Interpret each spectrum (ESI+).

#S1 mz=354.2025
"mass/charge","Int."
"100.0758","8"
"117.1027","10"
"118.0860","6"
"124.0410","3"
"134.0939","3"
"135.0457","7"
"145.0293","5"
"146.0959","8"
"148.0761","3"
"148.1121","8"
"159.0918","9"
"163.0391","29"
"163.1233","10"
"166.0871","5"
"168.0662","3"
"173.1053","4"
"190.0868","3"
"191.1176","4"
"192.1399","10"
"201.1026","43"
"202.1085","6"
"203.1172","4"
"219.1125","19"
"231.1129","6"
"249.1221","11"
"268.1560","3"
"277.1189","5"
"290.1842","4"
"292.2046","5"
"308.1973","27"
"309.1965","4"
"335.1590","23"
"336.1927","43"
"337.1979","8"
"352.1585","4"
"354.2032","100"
C17H28N3O5+; most likely C17H27N3O5 as [M+H]+. No structure assigned. Elutes at 2.1 min.
Peak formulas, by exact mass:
- 100.0758: C5H10NO+
- 117.1027: C5H13N2O+
- 118.0860: C5H12NO2+
- 145.0293: C9H5O2+
- 146.0959: C10H12N+
- 148.0761: C9H10NO+
- 148.1121: C10H14N+
- 159.0918: C10H11N2+
- 163.0391: C9H7O3+
- 163.1233: C10H15N2+
- 166.0871: C9H12NO2+
- 168.0662: C8H10NO3+
- 190.0868: C11H12NO2+
- 191.1176: C11H15N2O+
- 203.1172: C12H15N2O+
- 219.1125: C12H15N2O2+
- 277.1189: C14H17N2O4+
- 308.1973: C16H26N3O3+
- 336.1927: C17H26N3O4+
- 354.2032: C17H28N3O5+ precursor

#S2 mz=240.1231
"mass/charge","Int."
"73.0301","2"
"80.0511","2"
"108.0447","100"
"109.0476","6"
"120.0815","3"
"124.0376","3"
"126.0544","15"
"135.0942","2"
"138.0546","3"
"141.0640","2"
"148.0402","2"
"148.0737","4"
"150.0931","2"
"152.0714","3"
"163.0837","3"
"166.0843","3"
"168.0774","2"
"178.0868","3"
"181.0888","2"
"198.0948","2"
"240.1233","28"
Tentative composition C12H18NO4+. The call may need more than this one scan. Elutes at 1.5 min.
Peak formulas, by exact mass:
- 108.0447: C6H6NO+
- 126.0544: C6H8NO2+
- 240.1233: C12H18NO4+ precursor

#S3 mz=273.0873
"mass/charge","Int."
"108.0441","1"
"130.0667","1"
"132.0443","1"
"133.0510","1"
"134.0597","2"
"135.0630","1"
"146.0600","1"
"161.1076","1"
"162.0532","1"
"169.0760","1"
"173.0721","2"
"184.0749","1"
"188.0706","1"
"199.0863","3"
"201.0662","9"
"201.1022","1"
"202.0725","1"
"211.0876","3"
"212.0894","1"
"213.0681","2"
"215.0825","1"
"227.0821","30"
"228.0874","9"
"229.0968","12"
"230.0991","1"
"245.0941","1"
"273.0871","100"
C14H13N2O4+; most likely C14H12N2O4 as [M+H]+. No structure assigned. Elutes at 1.7 min.
Peak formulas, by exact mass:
- 134.0597: C8H8NO+
- 199.0863: C12H11N2O+
- 201.0662: C11H9N2O2+
- 211.0876: C13H11N2O+
- 227.0821: C13H11N2O2+
- 229.0968: C13H13N2O2+
- 273.0871: C14H13N2O4+ precursor

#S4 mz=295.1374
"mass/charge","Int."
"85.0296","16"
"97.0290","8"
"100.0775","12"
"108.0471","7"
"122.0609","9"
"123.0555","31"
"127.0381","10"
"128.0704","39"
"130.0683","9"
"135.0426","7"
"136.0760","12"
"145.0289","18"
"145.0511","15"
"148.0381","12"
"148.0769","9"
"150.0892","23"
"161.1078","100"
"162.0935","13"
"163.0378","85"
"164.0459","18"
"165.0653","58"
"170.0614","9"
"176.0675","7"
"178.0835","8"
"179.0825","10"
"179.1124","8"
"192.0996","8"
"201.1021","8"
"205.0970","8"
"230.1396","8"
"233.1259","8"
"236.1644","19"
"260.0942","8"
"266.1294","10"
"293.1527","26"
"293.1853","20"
Small ions: 136.0760 C8H10NO+, 128.0704 C6H10NO2+, 123.0555 C6H7N2O+, 97.0290 C5H5O2+. No confident formula. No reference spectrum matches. Elutes at 1.8 min.

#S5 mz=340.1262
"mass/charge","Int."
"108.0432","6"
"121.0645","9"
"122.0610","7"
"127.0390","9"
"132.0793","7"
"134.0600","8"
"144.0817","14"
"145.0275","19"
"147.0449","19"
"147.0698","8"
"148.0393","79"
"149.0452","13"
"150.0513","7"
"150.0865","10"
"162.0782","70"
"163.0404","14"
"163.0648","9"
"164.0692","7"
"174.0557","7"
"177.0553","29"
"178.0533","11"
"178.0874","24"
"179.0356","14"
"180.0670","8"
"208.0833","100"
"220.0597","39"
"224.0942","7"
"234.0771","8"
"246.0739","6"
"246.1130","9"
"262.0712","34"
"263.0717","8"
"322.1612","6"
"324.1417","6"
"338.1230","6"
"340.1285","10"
Mass differences fit C5H8O4 to 208.0833. Small ions: 127.0390 C6H7O3+, 121.0645 C8H9O+. No confident formula. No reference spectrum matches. Elutes at 1.9 min.

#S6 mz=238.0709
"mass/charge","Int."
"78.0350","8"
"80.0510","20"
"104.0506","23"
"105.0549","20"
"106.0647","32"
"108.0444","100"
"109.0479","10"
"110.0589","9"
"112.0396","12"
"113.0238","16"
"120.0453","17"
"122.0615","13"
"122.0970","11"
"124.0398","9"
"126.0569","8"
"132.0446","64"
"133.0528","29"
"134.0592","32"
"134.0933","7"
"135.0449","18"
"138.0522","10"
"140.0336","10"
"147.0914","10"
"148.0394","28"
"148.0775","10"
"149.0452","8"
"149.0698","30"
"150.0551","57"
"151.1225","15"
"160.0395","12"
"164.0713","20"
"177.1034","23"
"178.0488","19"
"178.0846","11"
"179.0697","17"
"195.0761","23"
C11H12NO5+; most likely C11H11NO5 as [M+H]+. No structure assigned. Elutes at 1.6 min.
Peak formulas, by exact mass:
- 106.0647: C7H8N+
- 108.0444: C6H6NO+
- 112.0396: C5H6NO2+
- 113.0238: C5H5O3+
- 120.0453: C7H6NO+
- 122.0970: C8H12N+
- 124.0398: C6H6NO2+
- 132.0446: C8H6NO+
- 133.0528: C8H7NO+•
- 134.0592: C8H8NO+
- 135.0449: C8H7O2+
- 140.0336: C6H6NO3+
- 148.0394: C8H6NO2+
- 150.0551: C8H8NO2+
- 160.0395: C9H6NO2+
- 164.0713: C9H10NO2+
- 179.0697: C10H11O3+

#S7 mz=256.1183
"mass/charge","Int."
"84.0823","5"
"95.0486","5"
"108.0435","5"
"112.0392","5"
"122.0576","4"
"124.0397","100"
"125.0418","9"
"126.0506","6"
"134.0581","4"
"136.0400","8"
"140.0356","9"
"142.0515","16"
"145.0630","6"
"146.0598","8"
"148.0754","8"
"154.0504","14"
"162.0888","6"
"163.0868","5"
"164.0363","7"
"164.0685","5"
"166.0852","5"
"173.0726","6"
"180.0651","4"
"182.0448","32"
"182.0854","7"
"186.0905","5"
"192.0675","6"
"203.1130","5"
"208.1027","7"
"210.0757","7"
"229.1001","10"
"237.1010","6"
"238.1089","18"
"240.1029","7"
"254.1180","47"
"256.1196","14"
Tentative composition C12H18NO5+. Elutes at 2.0 min.
Peak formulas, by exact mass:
- 95.0486: C6H7O+
- 108.0435: C6H6NO+
- 112.0392: C5H6NO2+
- 124.0397: C6H6NO2+
- 136.0400: C7H6NO2+
- 146.0598: C9H8NO+
- 148.0754: C9H10NO+
- 154.0504: C7H8NO3+
- 180.0651: C9H10NO3+
- 182.0448: C8H8NO4+
- 210.0757: C10H12NO4+

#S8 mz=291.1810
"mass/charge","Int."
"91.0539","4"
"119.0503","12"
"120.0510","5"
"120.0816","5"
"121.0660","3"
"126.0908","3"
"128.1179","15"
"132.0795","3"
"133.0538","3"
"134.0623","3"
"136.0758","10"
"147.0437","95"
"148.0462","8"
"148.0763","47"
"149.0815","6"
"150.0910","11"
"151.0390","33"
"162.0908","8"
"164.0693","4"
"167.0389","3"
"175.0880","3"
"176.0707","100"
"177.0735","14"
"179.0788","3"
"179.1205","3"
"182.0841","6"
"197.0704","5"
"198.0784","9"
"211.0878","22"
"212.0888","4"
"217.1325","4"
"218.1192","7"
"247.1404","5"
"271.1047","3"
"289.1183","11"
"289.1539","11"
Small ions: 150.0910 C9H12NO+, 136.0758 C8H10NO+, 128.1179 C6H14N3+. No confident formula. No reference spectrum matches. Elutes at 2.1 min.

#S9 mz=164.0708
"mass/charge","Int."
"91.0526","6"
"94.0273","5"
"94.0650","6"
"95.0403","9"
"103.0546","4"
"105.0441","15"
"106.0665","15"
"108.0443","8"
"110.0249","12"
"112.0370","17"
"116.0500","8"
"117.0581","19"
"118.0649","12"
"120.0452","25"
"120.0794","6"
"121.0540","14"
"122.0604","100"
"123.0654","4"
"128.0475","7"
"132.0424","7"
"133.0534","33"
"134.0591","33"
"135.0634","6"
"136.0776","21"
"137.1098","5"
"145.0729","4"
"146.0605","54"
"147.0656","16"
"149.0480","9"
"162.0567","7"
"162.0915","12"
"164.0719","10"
Tentative composition C9H10NO2+. Another ion of the same compound would help confirm this. Elutes at 1.7 min.
Peak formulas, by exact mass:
- 103.0546: C8H7+
- 164.0719: C9H10NO2+ precursor

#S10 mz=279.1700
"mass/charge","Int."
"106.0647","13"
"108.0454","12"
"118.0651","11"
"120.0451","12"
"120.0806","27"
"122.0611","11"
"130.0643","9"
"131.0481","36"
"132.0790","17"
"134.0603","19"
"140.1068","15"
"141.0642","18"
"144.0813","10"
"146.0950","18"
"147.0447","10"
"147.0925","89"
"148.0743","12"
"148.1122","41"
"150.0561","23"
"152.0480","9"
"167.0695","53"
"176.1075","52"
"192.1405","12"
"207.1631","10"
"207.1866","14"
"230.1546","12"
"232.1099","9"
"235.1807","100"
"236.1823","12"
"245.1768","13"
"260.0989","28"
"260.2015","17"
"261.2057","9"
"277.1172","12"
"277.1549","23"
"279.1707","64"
Mass differences fit CO2 to 235.1807. Small ions: 148.1122 C10H14N+, 144.0813 C10H10N+, 140.1068 C8H14NO+, 120.0806 C8H10N+, 118.0651 C8H8N+, 106.0647 C7H8N+. Often a marker: 120.0806 (phenylalanine immonium); isomers are possible. No confident formula. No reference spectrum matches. Elutes at 1.5 min.

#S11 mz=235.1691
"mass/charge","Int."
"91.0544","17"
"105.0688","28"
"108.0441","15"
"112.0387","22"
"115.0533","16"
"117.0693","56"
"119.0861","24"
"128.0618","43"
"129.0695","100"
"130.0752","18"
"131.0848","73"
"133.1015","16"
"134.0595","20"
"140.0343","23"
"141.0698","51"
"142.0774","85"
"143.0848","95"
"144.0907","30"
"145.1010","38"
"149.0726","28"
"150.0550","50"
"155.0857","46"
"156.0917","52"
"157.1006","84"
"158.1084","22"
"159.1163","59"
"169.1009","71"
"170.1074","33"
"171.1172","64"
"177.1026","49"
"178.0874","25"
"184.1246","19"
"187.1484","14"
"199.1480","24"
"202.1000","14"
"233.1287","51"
Mass differences fit 2 H2O to 199.1480. Small ions: 145.1010 C11H13+, 133.1015 C10H13+, 119.0861 C9H11+, 91.0544 C7H7+. Often a marker: 91.0544 (benzyl or tropylium); isomers are possible. No confident formula. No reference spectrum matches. Elutes at 1.5 min.

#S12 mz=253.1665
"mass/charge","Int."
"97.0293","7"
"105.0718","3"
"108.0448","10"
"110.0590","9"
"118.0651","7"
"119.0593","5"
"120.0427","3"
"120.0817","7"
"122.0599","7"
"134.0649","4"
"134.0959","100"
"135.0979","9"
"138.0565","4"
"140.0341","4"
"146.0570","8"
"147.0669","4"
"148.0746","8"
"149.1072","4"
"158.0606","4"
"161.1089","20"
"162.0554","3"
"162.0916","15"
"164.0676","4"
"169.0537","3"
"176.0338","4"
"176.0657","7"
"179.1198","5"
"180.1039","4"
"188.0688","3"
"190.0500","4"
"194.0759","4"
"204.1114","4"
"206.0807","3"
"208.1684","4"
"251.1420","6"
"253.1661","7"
Small ions: 134.0959 C9H12N+, 122.0599 C7H8NO+, 118.0651 C8H8N+, 108.0448 C6H6NO+. No confident formula. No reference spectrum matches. Elutes at 1.8 min.

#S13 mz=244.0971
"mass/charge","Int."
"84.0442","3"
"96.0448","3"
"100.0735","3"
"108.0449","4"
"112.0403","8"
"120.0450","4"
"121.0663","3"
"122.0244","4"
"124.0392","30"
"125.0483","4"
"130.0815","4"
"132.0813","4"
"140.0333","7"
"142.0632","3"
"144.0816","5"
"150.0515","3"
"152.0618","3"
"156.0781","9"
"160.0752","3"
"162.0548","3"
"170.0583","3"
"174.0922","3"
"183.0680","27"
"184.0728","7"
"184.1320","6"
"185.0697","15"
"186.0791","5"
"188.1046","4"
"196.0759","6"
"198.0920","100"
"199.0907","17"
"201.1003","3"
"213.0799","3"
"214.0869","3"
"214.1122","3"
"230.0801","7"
C14H14NO3+; most likely C14H13NO3 as [M+H]+. No structure assigned. Elutes at 1.4 min.
Peak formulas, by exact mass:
- 108.0449: C6H6NO+
- 112.0403: C5H6NO2+
- 120.0450: C7H6NO+
- 122.0244: C6H4NO2+
- 124.0392: C6H6NO2+
- 132.0813: C9H10N+
- 140.0333: C6H6NO3+
- 144.0816: C10H10N+
- 183.0680: C12H9NO+•
- 196.0759: C13H10NO+
- 198.0920: C13H12NO+

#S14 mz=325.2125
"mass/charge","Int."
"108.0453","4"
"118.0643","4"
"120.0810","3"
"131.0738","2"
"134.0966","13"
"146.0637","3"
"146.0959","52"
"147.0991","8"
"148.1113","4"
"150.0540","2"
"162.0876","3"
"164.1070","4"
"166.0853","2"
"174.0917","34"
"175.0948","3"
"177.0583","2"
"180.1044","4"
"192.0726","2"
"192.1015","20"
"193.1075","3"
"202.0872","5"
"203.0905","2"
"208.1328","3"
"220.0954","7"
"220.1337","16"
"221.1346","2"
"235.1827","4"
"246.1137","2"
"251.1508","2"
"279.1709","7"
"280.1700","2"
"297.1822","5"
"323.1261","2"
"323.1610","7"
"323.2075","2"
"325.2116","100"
Tentative composition C17H29N2O4+. Elutes at 2.2 min.
Peak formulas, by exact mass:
- 108.0453: C6H6NO+
- 118.0643: C8H8N+
- 120.0810: C8H10N+
- 134.0966: C9H12N+
- 146.0959: C10H12N+
- 148.1113: C10H14N+
- 150.0540: C8H8NO2+
- 164.1070: C10H14NO+
- 174.0917: C11H12NO+
- 192.1015: C11H14NO2+
- 208.1328: C12H18NO2+
- 220.1337: C13H18NO2+
- 279.1709: C15H23N2O3+

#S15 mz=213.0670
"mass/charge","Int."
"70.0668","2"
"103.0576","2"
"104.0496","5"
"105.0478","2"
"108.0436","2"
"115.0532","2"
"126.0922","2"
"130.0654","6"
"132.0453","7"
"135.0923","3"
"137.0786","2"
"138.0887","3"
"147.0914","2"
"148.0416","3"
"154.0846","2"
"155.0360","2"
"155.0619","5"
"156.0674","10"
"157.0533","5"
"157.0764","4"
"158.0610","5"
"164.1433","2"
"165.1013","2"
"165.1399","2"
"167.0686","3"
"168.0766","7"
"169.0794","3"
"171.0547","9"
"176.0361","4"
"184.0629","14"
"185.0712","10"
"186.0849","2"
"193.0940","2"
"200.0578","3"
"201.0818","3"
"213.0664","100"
Mass differences fit CO to 185.0712. Small ions: 157.0764 C10H9N2+, 147.0914 C9H11N2+, 135.0923 C8H11N2+, 130.0654 C9H8N+, 104.0496 C7H6N+. Often a marker: 130.0654 (indole methylene); isomers are possible. No confident formula. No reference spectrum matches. Elutes at 1.8 min.

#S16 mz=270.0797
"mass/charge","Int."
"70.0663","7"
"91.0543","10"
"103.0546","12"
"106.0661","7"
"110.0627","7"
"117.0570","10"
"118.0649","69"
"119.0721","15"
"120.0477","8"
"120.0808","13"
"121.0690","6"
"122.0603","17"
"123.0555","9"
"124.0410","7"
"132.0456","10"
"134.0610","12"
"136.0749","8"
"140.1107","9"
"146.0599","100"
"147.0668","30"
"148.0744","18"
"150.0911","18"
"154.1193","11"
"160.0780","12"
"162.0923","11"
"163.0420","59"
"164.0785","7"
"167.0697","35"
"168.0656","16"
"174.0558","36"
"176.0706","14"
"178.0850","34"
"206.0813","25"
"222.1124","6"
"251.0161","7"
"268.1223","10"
Small ions: 168.0656 C8H10NO3+, 150.0911 C9H12NO+, 122.0603 C7H8NO+, 120.0808 C8H10N+, 118.0649 C8H8N+, 103.0546 C8H7+, 91.0543 C7H7+. Candidate ion formulas, none certain: C12H16NO4S+ 0.34. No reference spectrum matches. Elutes at 1.4 min.

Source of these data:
Source given for the study: food metagenome
Acquired on: maXis
Setting: solid material, frozen
Extract: ethanol-water (19:1)
Material: paprika_ground
Food category: food_source_plant
Method: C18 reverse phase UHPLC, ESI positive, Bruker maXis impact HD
Study: GFOP - Food - Beverage - Data set 1
Tags: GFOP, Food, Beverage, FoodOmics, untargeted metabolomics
